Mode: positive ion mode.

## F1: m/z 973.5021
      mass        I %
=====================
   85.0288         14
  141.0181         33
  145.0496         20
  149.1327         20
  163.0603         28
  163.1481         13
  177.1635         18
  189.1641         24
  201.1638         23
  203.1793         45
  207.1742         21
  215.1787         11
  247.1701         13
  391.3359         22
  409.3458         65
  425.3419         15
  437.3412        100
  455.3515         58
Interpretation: Tentatively CC1(C)CCC2(C(=O)OC3OC(CO)C(O)C(O)C3O)CCC3(C)C(=CCC4C5(C)CCC(OC6OC(CO)C(O)C(OC7OC(C(=O)O)C(O)C(O)C7O)C6O)C(C)(CO)C5CCC43C)C2C1 or a related isomer (C48H76O20, [M+H]+). Class: Prenol lipids. Eluted at 5.8 min.
Fragment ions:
- 85.0288 C4H5O2+
- 141.0181 C6H5O4+
- 145.0496 C6H9O4+
- 149.1327 C11H17+
- 163.0603 C6H11O5+
- 163.1481 C12H19+
- 177.1635 C13H21+
- 189.1641 C14H21+
- 201.1638 C15H21+
- 203.1793 C15H23+
- 207.1742 C14H23O+
- 215.1787 C16H23+
- 247.1701 C16H23O2+
- 391.3359 C29H43+
- 409.3458 C29H45O+
- 425.3419 C29H45O2+
- 437.3412 C30H45O2+
- 455.3515 C30H47O3+

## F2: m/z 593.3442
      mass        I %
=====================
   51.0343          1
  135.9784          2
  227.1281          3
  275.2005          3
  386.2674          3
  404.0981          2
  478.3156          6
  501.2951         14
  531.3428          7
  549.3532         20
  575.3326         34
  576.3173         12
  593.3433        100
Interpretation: The ion is C34H50NaO7+. Another ion of the same compound would help confirm this. Eluted at 5.5 min.

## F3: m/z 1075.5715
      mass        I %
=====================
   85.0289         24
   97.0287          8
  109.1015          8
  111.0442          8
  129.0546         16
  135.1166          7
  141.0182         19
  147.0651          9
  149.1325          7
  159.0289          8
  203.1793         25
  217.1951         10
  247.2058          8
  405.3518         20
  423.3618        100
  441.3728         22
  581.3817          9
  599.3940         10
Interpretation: [M+H]+ of C53H86O22; probably CC1OC(OC2CC(C)(C)CC3C4=CCC5C6(C)CCC(OC7OC(C(=O)O)C(O)C(O)C7OC7OC(CO)C(O)C(O)C7OC7OCC(O)C(O)C7O)C(C)(CO)C6CCC5(C)C4(C)CCC23C)C(O)C(O)C1O or a near isomer. Eluted at 5.5 min.
Fragment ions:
- 85.0289 C4H5O2+
- 97.0287 C5H5O2+
- 109.1015 C8H13+
- 111.0442 C6H7O2+
- 129.0546 C6H9O3+
- 135.1166 C10H15+
- 141.0182 C6H5O4+
- 147.0651 C6H11O4+
- 149.1325 C11H17+
- 159.0289 C6H7O5+
- 203.1793 C15H23+
- 217.1951 C16H25+
- 247.2058 C17H27O+
- 405.3518 C30H45+
- 423.3618 C30H47O+
- 441.3728 C30H49O2+
- 599.3940 C36H55O7+

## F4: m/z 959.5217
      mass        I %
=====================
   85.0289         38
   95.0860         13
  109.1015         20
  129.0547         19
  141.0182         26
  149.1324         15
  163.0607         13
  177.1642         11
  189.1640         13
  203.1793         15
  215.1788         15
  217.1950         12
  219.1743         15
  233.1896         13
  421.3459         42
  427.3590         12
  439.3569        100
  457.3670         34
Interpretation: Tentatively soyasaponin A3, CC1OC(OC2C(OC3C(OC4CCC5(C)C(CCC6(C)C5CC=C5C7CC(C)(C)C(O)C(O)C7(C)CCC56C)C4(C)CO)OC(C(=O)O)C(O)C3O)OC(CO)C(O)C2O)C(O)C(O)C1O or a related isomer (C48H78O19, [M+H]+). Eluted at 5.6 min.
Fragment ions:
- 85.0289 C4H5O2+
- 95.0860 C7H11+
- 109.1015 C8H13+
- 129.0547 C6H9O3+
- 141.0182 C6H5O4+
- 149.1324 C11H17+
- 163.0607 C6H11O5+
- 177.1642 C13H21+
- 189.1640 C14H21+
- 203.1793 C15H23+
- 215.1788 C16H23+
- 217.1950 C16H25+
- 219.1743 C15H23O+
- 233.1896 C16H25O+
- 421.3459 C30H45O+
- 427.3590 C29H47O2+
- 439.3569 C30H47O2+
- 457.3670 C30H49O3+
Ranked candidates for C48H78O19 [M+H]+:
- 20% CC1OC(OC2C(OC3C(OC4CCC5(C)C(CCC6(C)C5CC=C5C7CC(C)(CO)CC(O)C7(C)CCC56C)C4(C)CO)OC(C(=O)O)C(O)C3O)OC(CO)C(O)C2O)C(O)C(O)C1O
- 10% soyasaponin A3, CC1OC(OC2C(OC3C(OC4CCC5(C)C(CCC6(C)C5CC=C5C7CC(C)(C)C(O)C(O)C7(C)CCC56C)C4(C)CO)OC(C(=O)O)C(O)C3O)OC(CO)C(O)C2O)C(O)C(O)C1O
- 70% other

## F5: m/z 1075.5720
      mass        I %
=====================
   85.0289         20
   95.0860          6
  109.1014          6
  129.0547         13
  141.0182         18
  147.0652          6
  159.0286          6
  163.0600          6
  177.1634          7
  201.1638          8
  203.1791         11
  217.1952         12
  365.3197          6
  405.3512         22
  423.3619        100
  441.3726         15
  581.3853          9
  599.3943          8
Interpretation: [M+H]+ of C53H86O22; probably CC1OC(OC2CC(C)(C)CC3C4=CCC5C6(C)CCC(OC7OC(C(=O)O)C(O)C(O)C7OC7OC(CO)C(O)C(O)C7OC7OCC(O)C(O)C7O)C(C)(CO)C6CCC5(C)C4(C)CCC23C)C(O)C(O)C1O or a near isomer. Eluted at 5.6 min.
Fragment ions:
- 85.0289 C4H5O2+
- 95.0860 C7H11+
- 109.1014 C8H13+
- 129.0547 C6H9O3+
- 141.0182 C6H5O4+
- 147.0652 C6H11O4+
- 159.0286 C6H7O5+
- 163.0600 C6H11O5+
- 177.1634 C13H21+
- 201.1638 C15H21+
- 203.1791 C15H23+
- 217.1952 C16H25+
- 365.3197 C27H41+
- 405.3512 C30H45+
- 423.3619 C30H47O+
- 441.3726 C30H49O2+
- 599.3943 C36H55O7+

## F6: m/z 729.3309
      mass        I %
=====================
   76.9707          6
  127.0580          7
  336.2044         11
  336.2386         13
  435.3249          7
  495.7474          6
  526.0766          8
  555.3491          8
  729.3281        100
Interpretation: Ion formula probably C33H54NaO16+. Another ion of the same compound would help confirm this. Eluted at 5.6 min.

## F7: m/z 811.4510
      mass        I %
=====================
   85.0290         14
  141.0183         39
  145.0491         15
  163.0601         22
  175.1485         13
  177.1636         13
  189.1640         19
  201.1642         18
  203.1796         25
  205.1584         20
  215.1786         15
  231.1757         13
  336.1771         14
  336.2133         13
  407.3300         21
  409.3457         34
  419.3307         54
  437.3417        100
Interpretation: C42H67O15+; most likely C42H66O15 as [M+H]+. No structure assigned. Eluted at 5.9 min.
Fragment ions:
- 85.0290 C4H5O2+
- 141.0183 C6H5O4+
- 145.0491 C6H9O4+
- 163.0601 C6H11O5+
- 175.1485 C13H19+
- 177.1636 C13H21+
- 189.1640 C14H21+
- 201.1642 C15H21+
- 203.1796 C15H23+
- 205.1584 C14H21O+
- 407.3300 C29H43O+
- 409.3457 C29H45O+
- 419.3307 C30H43O+
- 437.3417 C30H45O2+

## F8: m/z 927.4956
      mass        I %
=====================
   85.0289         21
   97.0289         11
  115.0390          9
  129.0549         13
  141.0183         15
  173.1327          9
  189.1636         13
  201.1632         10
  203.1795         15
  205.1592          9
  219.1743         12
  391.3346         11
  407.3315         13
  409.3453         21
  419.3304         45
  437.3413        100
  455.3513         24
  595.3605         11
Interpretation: C47H75O18+; most likely C47H74O18 as [M+H]+. No structure assigned. Eluted at 6.0 min.
Fragment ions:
- 85.0289 C4H5O2+
- 97.0289 C5H5O2+
- 115.0390 C5H7O3+
- 129.0549 C6H9O3+
- 141.0183 C6H5O4+
- 173.1327 C13H17+
- 189.1636 C14H21+
- 201.1632 C15H21+
- 203.1795 C15H23+
- 205.1592 C14H21O+
- 219.1743 C15H23O+
- 407.3315 C29H43O+
- 409.3453 C29H45O+
- 419.3304 C30H43O+
- 437.3413 C30H45O2+
- 455.3513 C30H47O3+

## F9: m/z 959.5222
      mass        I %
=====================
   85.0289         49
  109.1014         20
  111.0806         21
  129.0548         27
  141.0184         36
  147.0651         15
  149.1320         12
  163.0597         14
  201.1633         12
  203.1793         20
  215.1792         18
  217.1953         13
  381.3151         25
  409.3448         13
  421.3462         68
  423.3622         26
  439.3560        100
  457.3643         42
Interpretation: Tentatively soyasaponin A3, CC1OC(OC2C(OC3C(OC4CCC5(C)C(CCC6(C)C5CC=C5C7CC(C)(C)C(O)C(O)C7(C)CCC56C)C4(C)CO)OC(C(=O)O)C(O)C3O)OC(CO)C(O)C2O)C(O)C(O)C1O or a related isomer (C48H78O19, [M+H]+). Eluted at 6.0 min.
Fragment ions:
- 85.0289 C4H5O2+
- 109.1014 C8H13+
- 111.0806 C7H11O+
- 129.0548 C6H9O3+
- 141.0184 C6H5O4+
- 147.0651 C6H11O4+
- 149.1320 C11H17+
- 163.0597 C6H11O5+
- 201.1633 C15H21+
- 203.1793 C15H23+
- 215.1792 C16H23+
- 217.1953 C16H25+
- 381.3151 C27H41O+
- 421.3462 C30H45O+
- 423.3622 C30H47O+
- 439.3560 C30H47O2+
Ranked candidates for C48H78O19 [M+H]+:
- 20% CC1OC(OC2C(OC3C(OC4CCC5(C)C(CCC6(C)C5CC=C5C7CC(C)(CO)CC(O)C7(C)CCC56C)C4(C)CO)OC(C(=O)O)C(O)C3O)OC(CO)C(O)C2O)C(O)C(O)C1O
- 10% soyasaponin A3, CC1OC(OC2C(OC3C(OC4CCC5(C)C(CCC6(C)C5CC=C5C7CC(C)(C)C(O)C(O)C7(C)CCC56C)C4(C)CO)OC(C(=O)O)C(O)C3O)OC(CO)C(O)C2O)C(O)C(O)C1O
- 70% other

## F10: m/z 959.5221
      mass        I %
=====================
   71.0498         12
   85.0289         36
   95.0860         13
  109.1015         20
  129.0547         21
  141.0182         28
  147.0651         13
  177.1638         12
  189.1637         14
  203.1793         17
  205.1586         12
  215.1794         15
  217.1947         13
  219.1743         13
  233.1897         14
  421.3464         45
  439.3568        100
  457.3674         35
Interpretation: Tentatively soyasaponin A3, CC1OC(OC2C(OC3C(OC4CCC5(C)C(CCC6(C)C5CC=C5C7CC(C)(C)C(O)C(O)C7(C)CCC56C)C4(C)CO)OC(C(=O)O)C(O)C3O)OC(CO)C(O)C2O)C(O)C(O)C1O or a related isomer (C48H78O19, [M+H]+). Eluted at 5.6 min.
Fragment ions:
- 71.0498 C4H7O+
- 85.0289 C4H5O2+
- 95.0860 C7H11+
- 109.1015 C8H13+
- 129.0547 C6H9O3+
- 141.0182 C6H5O4+
- 147.0651 C6H11O4+
- 177.1638 C13H21+
- 189.1637 C14H21+
- 203.1793 C15H23+
- 205.1586 C14H21O+
- 215.1794 C16H23+
- 217.1947 C16H25+
- 219.1743 C15H23O+
- 233.1897 C16H25O+
- 421.3464 C30H45O+
- 439.3568 C30H47O2+
- 457.3674 C30H49O3+
Ranked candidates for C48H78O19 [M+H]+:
- 20% CC1OC(OC2C(OC3C(OC4CCC5(C)C(CCC6(C)C5CC=C5C7CC(C)(CO)CC(O)C7(C)CCC56C)C4(C)CO)OC(C(=O)O)C(O)C3O)OC(CO)C(O)C2O)C(O)C(O)C1O
- 10% soyasaponin A3, CC1OC(OC2C(OC3C(OC4CCC5(C)C(CCC6(C)C5CC=C5C7CC(C)(C)C(O)C(O)C7(C)CCC56C)C4(C)CO)OC(C(=O)O)C(O)C3O)OC(CO)C(O)C2O)C(O)C(O)C1O
- 70% other

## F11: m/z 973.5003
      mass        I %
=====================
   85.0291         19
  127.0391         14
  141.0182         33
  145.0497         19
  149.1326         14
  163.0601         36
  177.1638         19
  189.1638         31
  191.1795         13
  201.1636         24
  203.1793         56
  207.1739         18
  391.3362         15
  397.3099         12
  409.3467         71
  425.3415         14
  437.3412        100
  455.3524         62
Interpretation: Tentatively CC1(C)CCC2(C(=O)OC3OC(CO)C(O)C(O)C3O)CCC3(C)C(=CCC4C5(C)CCC(OC6OC(CO)C(O)C(OC7OC(C(=O)O)C(O)C(O)C7O)C6O)C(C)(CO)C5CCC43C)C2C1 or a related isomer (C48H76O20, [M+H]+). Class: Prenol lipids. Eluted at 5.8 min.
Fragment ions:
- 85.0291 C4H5O2+
- 127.0391 C6H7O3+
- 141.0182 C6H5O4+
- 145.0497 C6H9O4+
- 149.1326 C11H17+
- 163.0601 C6H11O5+
- 177.1638 C13H21+
- 189.1638 C14H21+
- 191.1795 C14H23+
- 201.1636 C15H21+
- 203.1793 C15H23+
- 207.1739 C14H23O+
- 391.3362 C29H43+
- 397.3099 C27H41O2+
- 409.3467 C29H45O+
- 425.3415 C29H45O2+
- 437.3412 C30H45O2+
- 455.3524 C30H47O3+

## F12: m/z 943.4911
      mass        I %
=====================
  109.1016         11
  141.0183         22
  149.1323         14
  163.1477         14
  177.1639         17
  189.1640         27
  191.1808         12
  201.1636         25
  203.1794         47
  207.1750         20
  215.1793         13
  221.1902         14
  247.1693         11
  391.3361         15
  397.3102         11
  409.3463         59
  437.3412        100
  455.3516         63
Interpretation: C47H75O19+; most likely C47H74O19 as [M+H]+. No structure assigned. Eluted at 5.9 min.
Fragment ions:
- 109.1016 C8H13+
- 141.0183 C6H5O4+
- 149.1323 C11H17+
- 163.1477 C12H19+
- 177.1639 C13H21+
- 189.1640 C14H21+
- 201.1636 C15H21+
- 203.1794 C15H23+
- 207.1750 C14H23O+
- 215.1793 C16H23+
- 221.1902 C15H25O+
- 247.1693 C16H23O2+
- 391.3361 C29H43+
- 397.3102 C27H41O2+
- 409.3463 C29H45O+
- 437.3412 C30H45O2+
- 455.3516 C30H47O3+

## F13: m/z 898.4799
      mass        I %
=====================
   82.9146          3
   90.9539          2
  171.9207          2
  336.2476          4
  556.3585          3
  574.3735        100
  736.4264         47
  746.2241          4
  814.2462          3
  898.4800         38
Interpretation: Ion formula probably C45H72NO17+. Eluted at 5.7 min.
Fragment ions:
- 574.3735 C33H52NO7+
- 736.4264 C39H62NO12+ loss of C6H10O5
- 898.4800 C45H72NO17+ precursor

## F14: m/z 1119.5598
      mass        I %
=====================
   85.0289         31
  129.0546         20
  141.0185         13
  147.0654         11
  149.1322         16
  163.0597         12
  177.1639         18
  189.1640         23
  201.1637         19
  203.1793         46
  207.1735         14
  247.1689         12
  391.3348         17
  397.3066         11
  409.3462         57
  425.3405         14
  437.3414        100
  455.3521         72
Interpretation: Tentatively Lablaboside B, CC1OC(OC2C(OC3C(OC4CCC5(C)C(CCC6(C)C5CC=C5C7CC(C)(C)CCC7(C(=O)OC7OC(CO)C(O)C(O)C7O)CCC56C)C4(C)CO)OC(C(=O)O)C(O)C3O)OC(CO)C(O)C2O)C(O)C(O)C1O or a related isomer (C54H86O24, [M+H]+). Class: Prenol lipids. Eluted at 5.7 min.
Fragment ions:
- 85.0289 C4H5O2+
- 129.0546 C6H9O3+
- 141.0185 C6H5O4+
- 147.0654 C6H11O4+
- 149.1322 C11H17+
- 163.0597 C6H11O5+
- 177.1639 C13H21+
- 189.1640 C14H21+
- 201.1637 C15H21+
- 203.1793 C15H23+
- 247.1689 C16H23O2+
- 391.3348 C29H43+
- 409.3462 C29H45O+
- 425.3405 C29H45O2+
- 437.3414 C30H45O2+
- 455.3521 C30H47O3+

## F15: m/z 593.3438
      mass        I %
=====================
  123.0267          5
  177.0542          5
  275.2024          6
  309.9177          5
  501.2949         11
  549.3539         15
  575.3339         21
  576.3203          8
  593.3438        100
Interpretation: C34H50NaO7+; most likely C34H50O7 as [M+Na]+. No structure assigned. Another ion of the same compound would help confirm this. Eluted at 5.6 min.
Fragment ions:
- 177.0542 C10H9O3+
- 549.3539 C33H50NaO5+ loss of CO2
- 575.3339 C34H48NaO6+ loss of H2O
- 593.3438 C34H50NaO7+ precursor

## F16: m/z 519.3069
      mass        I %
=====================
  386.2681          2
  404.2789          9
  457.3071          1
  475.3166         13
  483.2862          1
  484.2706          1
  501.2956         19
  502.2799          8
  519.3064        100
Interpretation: Precursor loses NH3 to 502.2799, CO2 to 475.3166. Tentative formulas, best first: C28H43N2O7+ 0.78. Under C28H43N2O7+: fragment formulas: 502.2799 C28H40NO7+, 501.2956 C28H41N2O6+, 483.2862 C28H39N2O5+, 475.3166 C27H43N2O5+, 404.2789 C24H38NO4+, 386.2681 C24H36NO3+. Eluted at 5.8 min.

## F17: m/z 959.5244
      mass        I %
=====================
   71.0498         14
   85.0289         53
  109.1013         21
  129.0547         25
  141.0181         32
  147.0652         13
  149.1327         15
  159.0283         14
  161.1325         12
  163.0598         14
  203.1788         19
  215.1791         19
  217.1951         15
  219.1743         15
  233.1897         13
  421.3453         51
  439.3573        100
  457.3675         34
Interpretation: Tentatively soyasaponin A3, CC1OC(OC2C(OC3C(OC4CCC5(C)C(CCC6(C)C5CC=C5C7CC(C)(C)C(O)C(O)C7(C)CCC56C)C4(C)CO)OC(C(=O)O)C(O)C3O)OC(CO)C(O)C2O)C(O)C(O)C1O or a related isomer (C48H78O19, [M+H]+). Eluted at 5.6 min.
Fragment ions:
- 71.0498 C4H7O+
- 85.0289 C4H5O2+
- 109.1013 C8H13+
- 129.0547 C6H9O3+
- 141.0181 C6H5O4+
- 147.0652 C6H11O4+
- 149.1327 C11H17+
- 159.0283 C6H7O5+
- 161.1325 C12H17+
- 163.0598 C6H11O5+
- 203.1788 C15H23+
- 215.1791 C16H23+
- 217.1951 C16H25+
- 219.1743 C15H23O+
- 233.1897 C16H25O+
- 421.3453 C30H45O+
- 439.3573 C30H47O2+
- 457.3675 C30H49O3+
Ranked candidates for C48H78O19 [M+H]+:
- 20% CC1OC(OC2C(OC3C(OC4CCC5(C)C(CCC6(C)C5CC=C5C7CC(C)(CO)CC(O)C7(C)CCC56C)C4(C)CO)OC(C(=O)O)C(O)C3O)OC(CO)C(O)C2O)C(O)C(O)C1O
- 10% soyasaponin A3, CC1OC(OC2C(OC3C(OC4CCC5(C)C(CCC6(C)C5CC=C5C7CC(C)(C)C(O)C(O)C7(C)CCC56C)C4(C)CO)OC(C(=O)O)C(O)C3O)OC(CO)C(O)C2O)C(O)C(O)C1O
- 70% other

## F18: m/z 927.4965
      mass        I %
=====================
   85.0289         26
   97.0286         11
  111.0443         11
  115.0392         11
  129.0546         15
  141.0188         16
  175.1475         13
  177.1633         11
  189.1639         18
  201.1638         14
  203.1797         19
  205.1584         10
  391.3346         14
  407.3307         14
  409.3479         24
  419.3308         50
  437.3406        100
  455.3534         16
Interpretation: C47H75O18+; most likely C47H74O18 as [M+H]+. No structure assigned. Eluted at 5.9 min.
Fragment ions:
- 85.0289 C4H5O2+
- 97.0286 C5H5O2+
- 111.0443 C6H7O2+
- 115.0392 C5H7O3+
- 129.0546 C6H9O3+
- 141.0188 C6H5O4+
- 175.1475 C13H19+
- 177.1633 C13H21+
- 189.1639 C14H21+
- 201.1638 C15H21+
- 203.1797 C15H23+
- 205.1584 C14H21O+
- 407.3307 C29H43O+
- 409.3479 C29H45O+
- 419.3308 C30H43O+
- 437.3406 C30H45O2+
- 455.3534 C30H47O3+

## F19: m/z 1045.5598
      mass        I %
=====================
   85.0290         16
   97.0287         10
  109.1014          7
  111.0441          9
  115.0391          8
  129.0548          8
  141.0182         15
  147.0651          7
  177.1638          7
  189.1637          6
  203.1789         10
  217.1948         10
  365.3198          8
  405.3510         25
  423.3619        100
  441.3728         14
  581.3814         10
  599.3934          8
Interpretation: C52H85O21+; most likely C52H84O21 as [M+H]+. No structure assigned. Eluted at 5.7 min.
Fragment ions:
- 85.0290 C4H5O2+
- 97.0287 C5H5O2+
- 109.1014 C8H13+
- 111.0441 C6H7O2+
- 115.0391 C5H7O3+
- 129.0548 C6H9O3+
- 141.0182 C6H5O4+
- 147.0651 C6H11O4+
- 177.1638 C13H21+
- 189.1637 C14H21+
- 203.1789 C15H23+
- 217.1948 C16H25+
- 365.3198 C27H41+
- 405.3510 C30H45+
- 423.3619 C30H47O+
- 441.3728 C30H49O2+
- 599.3934 C36H55O7+

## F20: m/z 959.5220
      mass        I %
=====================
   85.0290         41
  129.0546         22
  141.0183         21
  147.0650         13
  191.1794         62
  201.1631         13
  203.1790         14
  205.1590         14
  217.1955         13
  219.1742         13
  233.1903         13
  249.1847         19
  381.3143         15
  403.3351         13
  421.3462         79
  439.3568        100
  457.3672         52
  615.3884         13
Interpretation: Tentatively soyasaponin A3, CC1OC(OC2C(OC3C(OC4CCC5(C)C(CCC6(C)C5CC=C5C7CC(C)(C)C(O)C(O)C7(C)CCC56C)C4(C)CO)OC(C(=O)O)C(O)C3O)OC(CO)C(O)C2O)C(O)C(O)C1O or a related isomer (C48H78O19, [M+H]+). Eluted at 5.9 min.
Fragment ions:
- 85.0290 C4H5O2+
- 129.0546 C6H9O3+
- 141.0183 C6H5O4+
- 147.0650 C6H11O4+
- 191.1794 C14H23+
- 201.1631 C15H21+
- 203.1790 C15H23+
- 205.1590 C14H21O+
- 217.1955 C16H25+
- 219.1742 C15H23O+
- 233.1903 C16H25O+
- 249.1847 C16H25O2+
- 381.3143 C27H41O+
- 403.3351 C30H43+
- 421.3462 C30H45O+
- 439.3568 C30H47O2+
- 457.3672 C30H49O3+
- 615.3884 C36H55O8+
Ranked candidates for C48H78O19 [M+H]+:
- 20% CC1OC(OC2C(OC3C(OC4CCC5(C)C(CCC6(C)C5CC=C5C7CC(C)(CO)CC(O)C7(C)CCC56C)C4(C)CO)OC(C(=O)O)C(O)C3O)OC(CO)C(O)C2O)C(O)C(O)C1O
- 10% soyasaponin A3, CC1OC(OC2C(OC3C(OC4CCC5(C)C(CCC6(C)C5CC=C5C7CC(C)(C)C(O)C(O)C7(C)CCC56C)C4(C)CO)OC(C(=O)O)C(O)C3O)OC(CO)C(O)C2O)C(O)C(O)C1O
- 70% other

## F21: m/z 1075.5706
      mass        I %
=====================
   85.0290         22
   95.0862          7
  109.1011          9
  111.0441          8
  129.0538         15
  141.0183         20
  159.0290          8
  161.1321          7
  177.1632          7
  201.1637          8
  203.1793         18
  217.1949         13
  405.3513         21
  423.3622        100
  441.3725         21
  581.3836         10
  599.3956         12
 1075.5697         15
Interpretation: [M+H]+ of C53H86O22; probably CC1OC(OC2CC(C)(C)CC3C4=CCC5C6(C)CCC(OC7OC(C(=O)O)C(O)C(O)C7OC7OC(CO)C(O)C(O)C7OC7OCC(O)C(O)C7O)C(C)(CO)C6CCC5(C)C4(C)CCC23C)C(O)C(O)C1O or a near isomer. Eluted at 5.6 min.
Fragment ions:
- 85.0290 C4H5O2+
- 95.0862 C7H11+
- 109.1011 C8H13+
- 111.0441 C6H7O2+
- 129.0538 C6H9O3+
- 141.0183 C6H5O4+
- 159.0290 C6H7O5+
- 161.1321 C12H17+
- 177.1632 C13H21+
- 201.1637 C15H21+
- 203.1793 C15H23+
- 217.1949 C16H25+
- 405.3513 C30H45+
- 423.3622 C30H47O+
- 441.3725 C30H49O2+
- 599.3956 C36H55O7+
- 1075.5697 C53H87O22+ precursor

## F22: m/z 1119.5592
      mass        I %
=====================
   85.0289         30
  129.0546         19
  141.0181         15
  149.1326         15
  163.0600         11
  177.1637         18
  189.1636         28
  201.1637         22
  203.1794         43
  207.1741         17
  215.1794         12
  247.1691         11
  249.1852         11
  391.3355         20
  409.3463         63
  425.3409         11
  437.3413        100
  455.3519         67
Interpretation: Tentatively Lablaboside B, CC1OC(OC2C(OC3C(OC4CCC5(C)C(CCC6(C)C5CC=C5C7CC(C)(C)CCC7(C(=O)OC7OC(CO)C(O)C(O)C7O)CCC56C)C4(C)CO)OC(C(=O)O)C(O)C3O)OC(CO)C(O)C2O)C(O)C(O)C1O or a related isomer (C54H86O24, [M+H]+). Class: Prenol lipids. Eluted at 5.7 min.
Fragment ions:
- 85.0289 C4H5O2+
- 129.0546 C6H9O3+
- 141.0181 C6H5O4+
- 149.1326 C11H17+
- 163.0600 C6H11O5+
- 177.1637 C13H21+
- 189.1636 C14H21+
- 201.1637 C15H21+
- 203.1794 C15H23+
- 207.1741 C14H23O+
- 215.1794 C16H23+
- 247.1691 C16H23O2+
- 249.1852 C16H25O2+
- 391.3355 C29H43+
- 409.3463 C29H45O+
- 425.3409 C29H45O2+
- 437.3413 C30H45O2+
- 455.3519 C30H47O3+

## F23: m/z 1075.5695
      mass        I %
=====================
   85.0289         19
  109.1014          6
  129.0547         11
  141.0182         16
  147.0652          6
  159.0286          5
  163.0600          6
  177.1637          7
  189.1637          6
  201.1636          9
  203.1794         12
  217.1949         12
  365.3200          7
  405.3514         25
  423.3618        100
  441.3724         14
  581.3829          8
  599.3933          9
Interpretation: [M+H]+ of C53H86O22; probably CC1OC(OC2CC(C)(C)CC3C4=CCC5C6(C)CCC(OC7OC(C(=O)O)C(O)C(O)C7OC7OC(CO)C(O)C(O)C7OC7OCC(O)C(O)C7O)C(C)(CO)C6CCC5(C)C4(C)CCC23C)C(O)C(O)C1O or a near isomer. Eluted at 5.6 min.
Fragment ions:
- 85.0289 C4H5O2+
- 109.1014 C8H13+
- 129.0547 C6H9O3+
- 141.0182 C6H5O4+
- 147.0652 C6H11O4+
- 159.0286 C6H7O5+
- 163.0600 C6H11O5+
- 177.1637 C13H21+
- 189.1637 C14H21+
- 201.1636 C15H21+
- 203.1794 C15H23+
- 217.1949 C16H25+
- 365.3200 C27H41+
- 405.3514 C30H45+
- 423.3618 C30H47O+
- 441.3724 C30H49O2+
- 599.3933 C36H55O7+

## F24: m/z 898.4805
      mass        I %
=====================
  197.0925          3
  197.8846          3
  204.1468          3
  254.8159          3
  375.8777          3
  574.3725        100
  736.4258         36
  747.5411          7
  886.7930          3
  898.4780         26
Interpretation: Ion formula probably C43H73NNaO17+. Another ion of the same compound would help confirm this. Eluted at 5.8 min.
Fragment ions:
- 574.3725 C31H53NNaO7+
- 736.4258 C37H63NNaO12+ loss of C6H10O5
- 898.4780 C43H73NNaO17+ precursor

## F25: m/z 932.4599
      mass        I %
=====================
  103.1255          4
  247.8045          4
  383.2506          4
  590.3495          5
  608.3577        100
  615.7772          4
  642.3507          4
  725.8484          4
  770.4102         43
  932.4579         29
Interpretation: Ion formula probably C46H71NNaO17+. Class: Fatty Acyls. Eluted at 5.8 min.
Fragment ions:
- 642.3507 C32H52NO12+
- 770.4102 C40H61NNaO12+ loss of C6H10O5
- 932.4579 C46H71NNaO17+ precursor

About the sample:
Organism or sample type: Strophostyles helvola
Mass spectrometer: Orbitrap Fusion
Setting: botanical garden, adult live plants
Study: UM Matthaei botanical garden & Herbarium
Tags: Plant peptides
